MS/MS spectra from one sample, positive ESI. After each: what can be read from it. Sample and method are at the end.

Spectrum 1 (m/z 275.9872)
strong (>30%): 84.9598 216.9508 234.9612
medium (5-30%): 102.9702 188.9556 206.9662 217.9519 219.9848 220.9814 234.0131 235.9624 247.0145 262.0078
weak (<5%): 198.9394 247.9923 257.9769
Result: Likely inorganic or metal-containing ion. It comes off at 18 s.

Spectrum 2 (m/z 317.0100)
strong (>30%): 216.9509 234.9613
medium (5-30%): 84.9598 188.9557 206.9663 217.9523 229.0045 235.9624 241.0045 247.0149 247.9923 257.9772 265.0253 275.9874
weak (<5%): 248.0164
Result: Likely inorganic or metal-containing ion. It comes off at 19 s.

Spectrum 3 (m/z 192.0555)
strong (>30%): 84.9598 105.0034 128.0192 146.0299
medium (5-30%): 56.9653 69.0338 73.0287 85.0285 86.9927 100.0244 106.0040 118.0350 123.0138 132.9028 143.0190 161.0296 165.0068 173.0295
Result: Fragments with one fitting formula: 85.0285 C4H5O2+, 73.0287 C3H5O2+, 69.0338 C4H5O+. It comes off at 20 s.

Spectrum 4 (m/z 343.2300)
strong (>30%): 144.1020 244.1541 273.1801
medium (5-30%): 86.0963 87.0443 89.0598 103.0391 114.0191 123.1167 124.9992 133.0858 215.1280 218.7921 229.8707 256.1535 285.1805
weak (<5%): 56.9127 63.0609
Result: Fragments with one fitting formula: 144.1020 C7H14NO2+, 123.1167 C9H15+, 114.0191 C4H4NO3+, 103.0391 C4H7O3+, 89.0598 C4H9O2+, 87.0443 C4H7O2+, 86.0963 C5H12N+. Often a marker: 89.0598 (polyethylene glycol unit); isomers are possible. It comes off at 90 s.

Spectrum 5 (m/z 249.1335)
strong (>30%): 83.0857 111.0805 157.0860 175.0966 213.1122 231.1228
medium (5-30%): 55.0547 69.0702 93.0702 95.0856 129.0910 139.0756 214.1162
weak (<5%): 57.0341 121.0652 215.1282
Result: Tentatively the lipid MG 8:1;O2 (C11H20O6, [M+H]+). It comes off at 118 s.
Annotated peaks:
- 55.0547 = C4H7+
- 57.0341 = C3H5O+
- 69.0702 = C5H9+
- 83.0857 = C6H11+
- 93.0702 = C7H9+
- 95.0856 = C7H11+
- 111.0805 = C7H11O+
- 121.0652 = C8H9O+
- 129.0910 = C7H13O2+
- 139.0756 = C8H11O2+
- 157.0860 = C8H13O3+ (loss of C3H8O3)
- 175.0966 = C8H15O4+ (loss of C3H6O2)
- 213.1122 = C11H17O4+ (loss of 2 H2O)
- 231.1228 = C11H19O5+ (loss of H2O)

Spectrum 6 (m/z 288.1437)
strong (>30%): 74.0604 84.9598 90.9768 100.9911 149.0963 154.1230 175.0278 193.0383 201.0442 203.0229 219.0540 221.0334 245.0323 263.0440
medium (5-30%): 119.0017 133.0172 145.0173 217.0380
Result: Fragments with one fitting formula: 154.1230 C9H16NO+, 149.0963 C10H13O+, 74.0604 C3H8NO+. It comes off at 122 s.

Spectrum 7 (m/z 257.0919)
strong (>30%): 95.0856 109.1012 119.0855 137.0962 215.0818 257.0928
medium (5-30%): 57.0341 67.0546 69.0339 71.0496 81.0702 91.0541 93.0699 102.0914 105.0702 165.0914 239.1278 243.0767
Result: Composition C14H13N2O3+; not identified further. A better scan would help confirm this. It comes off at 143 s.

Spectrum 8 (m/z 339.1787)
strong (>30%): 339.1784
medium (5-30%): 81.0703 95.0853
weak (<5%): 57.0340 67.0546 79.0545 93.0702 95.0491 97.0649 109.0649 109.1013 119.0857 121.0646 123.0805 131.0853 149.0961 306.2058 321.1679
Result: Best ion formula, uncertain: C18H27O6+. Another ion of the same compound would help confirm this. It comes off at 162 s.
Annotated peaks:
- 57.0340 = C3H5O+
- 67.0546 = C5H7+
- 79.0545 = C6H7+
- 81.0703 = C6H9+
- 93.0702 = C7H9+
- 95.0491 = C6H7O+
- 95.0853 = C7H11+
- 97.0649 = C6H9O+
- 109.0649 = C7H9O+
- 109.1013 = C8H13+
- 119.0857 = C9H11+
- 121.0646 = C8H9O+
- 123.0805 = C8H11O+
- 131.0853 = C10H11+
- 149.0961 = C10H13O+
- 339.1784 = precursor

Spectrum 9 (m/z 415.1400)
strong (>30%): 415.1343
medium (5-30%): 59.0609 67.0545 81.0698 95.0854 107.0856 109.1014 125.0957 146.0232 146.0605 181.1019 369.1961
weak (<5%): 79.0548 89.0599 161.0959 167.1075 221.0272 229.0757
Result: Fragments with one fitting formula: 167.1075 C10H15O2+, 109.1014 C8H13+, 107.0856 C8H11+, 95.0854 C7H11+, 89.0599 C4H9O2+, 81.0698 C6H9+, 79.0548 C6H7+, 67.0545 C5H7+, 59.0609 C2H7N2+. Often a marker: 89.0599 (polyethylene glycol unit); isomers are possible. It comes off at 186 s.

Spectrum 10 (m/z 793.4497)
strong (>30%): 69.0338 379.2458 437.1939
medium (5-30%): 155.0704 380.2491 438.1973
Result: Fragments with one fitting formula: 155.0704 C8H11O3+, 69.0338 C4H5O+. It comes off at 233 s.

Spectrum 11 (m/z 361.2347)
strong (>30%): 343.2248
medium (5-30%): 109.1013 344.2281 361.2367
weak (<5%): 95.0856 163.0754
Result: Likely formula C20H34O4 ([M+Na]+, ion C20H34NaO4+). It comes off at 265 s.
Annotated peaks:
- 95.0856 = C7H11+
- 109.1013 = C8H13+
- 163.0754 = C10H11O2+
- 343.2248 = C20H32NaO3+ (loss of H2O)
- 361.2367 = precursor

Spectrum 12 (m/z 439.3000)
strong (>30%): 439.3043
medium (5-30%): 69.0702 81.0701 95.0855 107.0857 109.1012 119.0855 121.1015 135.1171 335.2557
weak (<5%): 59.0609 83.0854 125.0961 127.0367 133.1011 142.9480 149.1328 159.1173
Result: Fragments with one fitting formula: 159.1173 C12H15+, 149.1328 C11H17+, 135.1171 C10H15+, 133.1011 C10H13+, 121.1015 C9H13+, 119.0855 C9H11+, 109.1012 C8H13+, 107.0857 C8H11+, 95.0855 C7H11+, 83.0854 C6H11+, 81.0701 C6H9+, 69.0702 C5H9+, 59.0609 C2H7N2+. Ranked ion formulas (unconfirmed): C20H43N2O8+ (92% of fragment height). It comes off at 283 s.

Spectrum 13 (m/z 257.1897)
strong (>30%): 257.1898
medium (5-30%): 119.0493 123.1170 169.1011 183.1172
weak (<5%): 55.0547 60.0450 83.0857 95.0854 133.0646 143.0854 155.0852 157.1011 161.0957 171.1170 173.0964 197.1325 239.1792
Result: Likely formula C18H24O ([M+H]+, ion C18H25O+). Class: Prenol lipids. It comes off at 300 s.
Annotated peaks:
- 55.0547 = C4H7+
- 83.0857 = C6H11+
- 95.0854 = C7H11+
- 119.0493 = C8H7O+
- 123.1170 = C9H15+
- 133.0646 = C9H9O+
- 143.0854 = C11H11+
- 155.0852 = C12H11+
- 157.1011 = C12H13+
- 161.0957 = C11H13O+ (loss of C7H12)
- 169.1011 = C13H13+ (loss of C5H12O)
- 171.1170 = C13H15+ (loss of C5H10O)
- 173.0964 = C12H13O+ (loss of C6H12)
- 183.1172 = C14H15+ (loss of C4H10O)
- 197.1325 = C15H17+ (loss of C3H8O)
- 239.1792 = C18H23+ (loss of H2O)
- 257.1898 = precursor

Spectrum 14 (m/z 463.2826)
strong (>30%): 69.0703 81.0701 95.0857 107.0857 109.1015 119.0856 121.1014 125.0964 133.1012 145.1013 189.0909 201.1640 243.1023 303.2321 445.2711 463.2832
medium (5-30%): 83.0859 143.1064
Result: Best ion formula, uncertain: C28H40NaO4+. Another ion of the same compound would help confirm this. It comes off at 305 s.
Annotated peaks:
- 69.0703 = C5H9+
- 81.0701 = C6H9+
- 83.0859 = C6H11+
- 95.0857 = C7H11+
- 107.0857 = C8H11+
- 109.1015 = C8H13+
- 119.0856 = C9H11+
- 121.1014 = C9H13+
- 125.0964 = C8H13O+
- 133.1012 = C10H13+
- 143.1064 = C8H15O2+
- 145.1013 = C11H13+
- 189.0909 = C12H13O2+
- 201.1640 = C15H21+
- 243.1023 = C15H15O3+
- 303.2321 = C20H31O2+
- 445.2711 = C28H38NaO3+ (loss of H2O)
- 463.2832 = precursor

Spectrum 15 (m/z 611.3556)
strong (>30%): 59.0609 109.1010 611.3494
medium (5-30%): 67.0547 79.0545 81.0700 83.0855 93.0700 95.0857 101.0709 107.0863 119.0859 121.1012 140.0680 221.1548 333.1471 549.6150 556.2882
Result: Fragments with one fitting formula: 121.1012 C9H13+, 119.0859 C9H11+, 109.1010 C8H13+, 107.0863 C8H11+, 101.0709 C4H9N2O+, 95.0857 C7H11+, 93.0700 C7H9+, 83.0855 C6H11+, 81.0700 C6H9+, 79.0545 C6H7+, 67.0547 C5H7+, 59.0609 C2H7N2+. It comes off at 307 s.

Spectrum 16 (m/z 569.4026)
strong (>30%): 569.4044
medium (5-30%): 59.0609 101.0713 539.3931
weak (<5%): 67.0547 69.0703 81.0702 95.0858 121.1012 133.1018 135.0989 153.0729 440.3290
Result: Losses from the precursor: CH2O to 539.3931. Fragments with one fitting formula: 133.1018 C10H13+, 121.1012 C9H13+, 101.0713 C4H9N2O+, 95.0858 C7H11+, 81.0702 C6H9+, 69.0703 C5H9+, 67.0547 C5H7+, 59.0609 C2H7N2+. It comes off at 336 s.

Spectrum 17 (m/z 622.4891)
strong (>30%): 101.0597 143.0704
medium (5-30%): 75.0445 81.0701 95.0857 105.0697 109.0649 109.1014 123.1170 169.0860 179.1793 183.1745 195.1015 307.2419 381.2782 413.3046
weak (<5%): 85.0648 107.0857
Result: Fragments with one fitting formula: 143.0704 C7H11O3+, 123.1170 C9H15+, 109.1014 C8H13+, 109.0649 C7H9O+, 105.0697 C8H9+, 95.0857 C7H11+, 81.0701 C6H9+, 75.0445 C3H7O2+. It comes off at 341 s.

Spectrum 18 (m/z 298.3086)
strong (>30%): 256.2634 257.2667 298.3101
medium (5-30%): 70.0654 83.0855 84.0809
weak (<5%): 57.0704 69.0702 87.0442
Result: Likely formula C19H39NO ([M+H]+, ion C19H40NO+). It comes off at 350 s.
Annotated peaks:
- 57.0704 = C4H9+
- 69.0702 = C5H9+
- 70.0654 = C4H8N+
- 83.0855 = C6H11+
- 84.0809 = C5H10N+
- 256.2634 = C16H34NO+ (loss of C3H6)
- 298.3101 = precursor

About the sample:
Source given for the study: environmental samples
Instrument: Q Exactive
Preparation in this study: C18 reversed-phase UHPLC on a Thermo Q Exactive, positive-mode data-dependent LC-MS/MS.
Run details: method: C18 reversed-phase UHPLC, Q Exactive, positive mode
Project: EMP 500 Metabolomics
